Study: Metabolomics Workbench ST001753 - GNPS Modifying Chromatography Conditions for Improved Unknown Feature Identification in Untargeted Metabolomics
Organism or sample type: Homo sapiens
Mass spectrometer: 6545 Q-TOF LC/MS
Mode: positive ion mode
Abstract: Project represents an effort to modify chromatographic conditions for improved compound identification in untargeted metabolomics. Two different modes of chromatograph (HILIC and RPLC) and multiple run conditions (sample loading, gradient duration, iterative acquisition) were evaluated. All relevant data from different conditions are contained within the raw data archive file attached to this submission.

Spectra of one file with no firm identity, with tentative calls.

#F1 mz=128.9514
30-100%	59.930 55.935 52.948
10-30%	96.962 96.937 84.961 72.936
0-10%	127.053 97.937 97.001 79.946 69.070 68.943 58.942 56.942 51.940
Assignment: Reads as inorganic or metal-containing ion.

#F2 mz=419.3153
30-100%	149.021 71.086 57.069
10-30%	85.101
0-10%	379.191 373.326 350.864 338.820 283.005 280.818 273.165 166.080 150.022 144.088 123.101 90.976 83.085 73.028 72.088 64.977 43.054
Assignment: Best ion formula, uncertain: C26H43O4+. The call may need more than this one scan.
Peak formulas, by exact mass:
  43.054 C3H7+
  57.069 C4H9+
  71.086 C5H11+
  73.028 C3H5O2+
  83.085 C6H11+
  85.101 C6H13+

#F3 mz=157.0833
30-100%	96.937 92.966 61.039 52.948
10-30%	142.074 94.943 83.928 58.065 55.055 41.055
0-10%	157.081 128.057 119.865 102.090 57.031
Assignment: Reads as inorganic or metal-containing ion.

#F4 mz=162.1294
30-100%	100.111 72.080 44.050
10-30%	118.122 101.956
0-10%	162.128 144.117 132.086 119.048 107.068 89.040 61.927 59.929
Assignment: Fragments with one fitting formula: 72.080 C4H10N+, 44.050 C2H6N+.

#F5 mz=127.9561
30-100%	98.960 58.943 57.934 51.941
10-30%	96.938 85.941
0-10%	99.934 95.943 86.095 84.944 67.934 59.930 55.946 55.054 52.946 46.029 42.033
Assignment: Reads as inorganic or metal-containing ion.

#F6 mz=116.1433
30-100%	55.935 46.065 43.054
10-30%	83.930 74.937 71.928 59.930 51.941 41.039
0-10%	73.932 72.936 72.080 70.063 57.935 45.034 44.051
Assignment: C7H18N+; most likely C7H17N as [M+H]+. No structure assigned. Much of the strong signal is not assigned to this ion.

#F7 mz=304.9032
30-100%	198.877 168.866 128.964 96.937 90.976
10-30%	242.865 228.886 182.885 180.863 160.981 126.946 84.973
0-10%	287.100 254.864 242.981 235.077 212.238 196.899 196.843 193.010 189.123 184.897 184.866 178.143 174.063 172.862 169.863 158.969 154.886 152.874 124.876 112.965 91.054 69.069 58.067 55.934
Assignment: Reads as inorganic or metal-containing ion.

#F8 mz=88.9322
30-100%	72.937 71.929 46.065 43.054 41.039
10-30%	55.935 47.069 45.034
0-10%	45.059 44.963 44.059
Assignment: Likely iron adduct ion: FeHO2+.

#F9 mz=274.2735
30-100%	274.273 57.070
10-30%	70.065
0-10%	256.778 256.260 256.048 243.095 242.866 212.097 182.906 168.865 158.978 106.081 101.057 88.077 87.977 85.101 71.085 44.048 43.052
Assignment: C16H36NO2+; most likely C16H35NO2 as [M+H]+. No structure assigned.
Chance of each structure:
  Palmitic acid, CCCCCCCCCCCCCCCC(=O)O as [M+NH4]+ 0.09
  Lauryldiethanolamine, CCCCCCCCCCCCN(CCO)CCO as [M+H]+ 0.08
  not listed 0.83
Peak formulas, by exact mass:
  44.048 C2H6N+
  57.070 C4H9+
  70.065 C4H8N+
  71.085 C5H11+
  85.101 C6H13+
  274.273 precursor

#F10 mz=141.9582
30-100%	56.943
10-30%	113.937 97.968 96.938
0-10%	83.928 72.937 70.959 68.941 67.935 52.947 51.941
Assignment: Reads as inorganic or metal-containing ion.

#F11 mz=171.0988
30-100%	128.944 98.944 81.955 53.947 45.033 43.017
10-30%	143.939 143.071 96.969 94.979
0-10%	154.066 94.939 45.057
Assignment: Fragments with one fitting formula: 45.033 C2H5O+.

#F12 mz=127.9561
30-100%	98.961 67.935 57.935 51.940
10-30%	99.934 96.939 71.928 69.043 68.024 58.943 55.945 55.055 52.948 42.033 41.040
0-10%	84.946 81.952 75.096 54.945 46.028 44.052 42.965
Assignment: Reads as inorganic or metal-containing ion.

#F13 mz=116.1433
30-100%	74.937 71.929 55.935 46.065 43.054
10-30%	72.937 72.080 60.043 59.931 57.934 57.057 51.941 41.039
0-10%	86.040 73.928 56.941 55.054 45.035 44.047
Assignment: C7H18N+; most likely C7H17N as [M+H]+. No structure assigned. Much of the strong signal is not assigned to this ion.

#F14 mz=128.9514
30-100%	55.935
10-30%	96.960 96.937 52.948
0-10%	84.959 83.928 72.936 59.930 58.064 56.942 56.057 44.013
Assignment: Reads as inorganic or metal-containing ion.

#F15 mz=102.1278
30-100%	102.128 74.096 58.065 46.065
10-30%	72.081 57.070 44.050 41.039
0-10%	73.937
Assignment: Likely Triethylamine, CCN(CC)CC (C6H15N, [M+H]+).
Chance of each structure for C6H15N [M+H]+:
  Triethylamine, CCN(CC)CC 0.80
  not listed 0.20
Peak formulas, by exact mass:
  41.039 C3H5+
  44.050 C2H6N+
  46.065 C2H8N+
  57.070 C4H9+
  58.065 C3H8N+
  72.081 C4H10N+
  74.096 C4H12N+
  102.128 precursor

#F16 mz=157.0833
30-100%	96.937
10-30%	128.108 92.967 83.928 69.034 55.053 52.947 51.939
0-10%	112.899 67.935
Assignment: Reads as inorganic or metal-containing ion.
